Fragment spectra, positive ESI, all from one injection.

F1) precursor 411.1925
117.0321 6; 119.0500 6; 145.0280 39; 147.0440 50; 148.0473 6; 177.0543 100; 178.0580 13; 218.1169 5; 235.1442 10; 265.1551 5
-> Likely COc1cc(C=CC(=O)NCCCCNC(=O)C=Cc2ccc(O)cc2)ccc1O (C23H26N2O5, [M+H]+). Likely class: Cinnamic acids and derivatives. (p = 0.72). Eluted at 4.1 min.
Peak assignments: 119.0500: C8H7O+; 145.0280: C9H5O2+; 147.0440: C9H7O2+ coumaroyl acylium; 177.0543: C10H9O3+ feruloyl acylium; 218.1169: C13H16NO2+; 235.1442: C13H19N2O2+; 265.1551: C14H21N2O3+
Structure candidates for C23H26N2O5 [M+H]+, most likely first: COc1cc(C=CC(=O)NCCCCNC(=O)C=Cc2ccc(O)cc2)ccc1O: 0.72; Coumaroyl feruloylputrescine, COc1cc(C=CC(=O)N(CCCCN)C(=O)C=Cc2ccc(O)cc2)ccc1O: 0.04; none of these: 0.24

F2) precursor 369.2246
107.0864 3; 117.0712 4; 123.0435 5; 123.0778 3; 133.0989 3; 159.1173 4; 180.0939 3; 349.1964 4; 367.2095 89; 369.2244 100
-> Tentative composition C18H34NaO6+. Eluted at 3.9 min.

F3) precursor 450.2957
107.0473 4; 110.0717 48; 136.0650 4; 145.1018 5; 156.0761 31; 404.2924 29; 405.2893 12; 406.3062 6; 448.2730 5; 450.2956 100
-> Likely formula C24H39N3O5 ([M+H]+, ion C24H40N3O5+). (p = 0.75). Eluted at 4.2 min.
Peak assignments: 110.0717: C5H8N3+; 145.1018: C11H13+; 156.0761: C6H10N3O2+; 406.3062: C23H40N3O3+; 450.2956: C24H40N3O5+ precursor

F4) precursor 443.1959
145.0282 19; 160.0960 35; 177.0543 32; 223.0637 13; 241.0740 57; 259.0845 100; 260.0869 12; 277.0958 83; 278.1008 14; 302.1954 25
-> Formula: undetermined. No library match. Eluted at 4.0 min.

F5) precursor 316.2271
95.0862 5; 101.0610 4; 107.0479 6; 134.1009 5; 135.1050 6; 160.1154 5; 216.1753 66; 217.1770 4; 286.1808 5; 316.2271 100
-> Likely formula C20H29NO2 ([M+H]+, ion C20H30NO2+). A better scan would help confirm this. (p = 0.82). Eluted at 4.1 min.
Peak assignments: 95.0862: C7H11+; 216.1753: C15H22N+; 286.1808: C18H24NO2+; 316.2271: C20H30NO2+ precursor

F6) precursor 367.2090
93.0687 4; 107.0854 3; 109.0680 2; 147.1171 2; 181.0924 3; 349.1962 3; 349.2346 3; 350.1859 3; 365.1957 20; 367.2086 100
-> Tentative composition C18H32NaO6+. A better scan would help confirm this. Eluted at 4.1 min.

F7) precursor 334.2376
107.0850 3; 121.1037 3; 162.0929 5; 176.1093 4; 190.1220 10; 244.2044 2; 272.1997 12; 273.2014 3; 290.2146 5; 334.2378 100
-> The ion is C20H32NO3+. Eluted at 4.3 min.

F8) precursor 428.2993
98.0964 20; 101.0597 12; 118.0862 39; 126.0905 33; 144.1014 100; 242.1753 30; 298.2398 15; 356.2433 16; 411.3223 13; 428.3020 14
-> Tentative composition C23H42NO6+. (p = 0.77). Eluted at 4.3 min.
Peak assignments: 98.0964: C6H12N+; 101.0597: C5H9O2+; 118.0862: C5H12NO2+; 126.0905: C7H12NO+; 144.1014: C7H14NO2+; 242.1753: C13H24NO3+; 356.2433: C19H34NO5+; 428.3020: C23H42NO6+ precursor

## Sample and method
Organism or sample type: Ceratotherium simum simum
MS platform: maXis
Preparation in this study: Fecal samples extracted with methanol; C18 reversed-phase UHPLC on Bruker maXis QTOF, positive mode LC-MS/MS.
Sample: material: feces; extract: methanol; method: C18 UHPLC, Bruker maXis QTOF, positive mode
Dataset: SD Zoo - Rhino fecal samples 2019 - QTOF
Keywords: rhino, transition, fecal metabolome
